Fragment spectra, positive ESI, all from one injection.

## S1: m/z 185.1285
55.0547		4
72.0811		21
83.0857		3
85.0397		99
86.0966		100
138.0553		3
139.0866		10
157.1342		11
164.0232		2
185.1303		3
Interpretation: Assigned ions: 157.1342 C8H17N2O+, 139.0866 C7H11N2O+, 86.0966 C5H12N+, 85.0397 C3H5N2O+, 72.0811 C4H10N+, 55.0547 C4H7+. C9H17N2O2+; most likely C9H16N2O2 as [M+H]+. No structure assigned. Estimated probability 0.78. Retention time: 2.0 min.

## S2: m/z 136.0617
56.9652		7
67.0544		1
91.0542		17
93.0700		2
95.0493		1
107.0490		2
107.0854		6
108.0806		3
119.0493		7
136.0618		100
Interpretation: Composition C5H6N5+; not identified further. Retention time: 2.0 min.

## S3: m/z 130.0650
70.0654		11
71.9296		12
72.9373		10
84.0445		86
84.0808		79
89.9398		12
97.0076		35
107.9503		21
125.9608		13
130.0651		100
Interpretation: Best ion formula, uncertain: C9H8N+. Possibly formed in the source. Much of the strong signal is not assigned to this ion. Retention time: 2.0 min.

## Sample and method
Sample origin: Mus musculus
Acquired on: Q Exactive
Study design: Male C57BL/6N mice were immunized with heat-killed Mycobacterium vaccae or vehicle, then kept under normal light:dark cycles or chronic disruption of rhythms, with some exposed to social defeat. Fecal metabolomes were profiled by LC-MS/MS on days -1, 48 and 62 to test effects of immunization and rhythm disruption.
Setting: chronic disruption of rhythms
Treatment: vehicle (borate-buffered saline)
Time: day -1
Method: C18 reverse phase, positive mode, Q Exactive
Latitude and longitude as deposited: 40.10 N, 107.25 W
Strain: C57BL/6N
Material: feces
Social defeat: SHC
Data set: ONR Primary - Stool
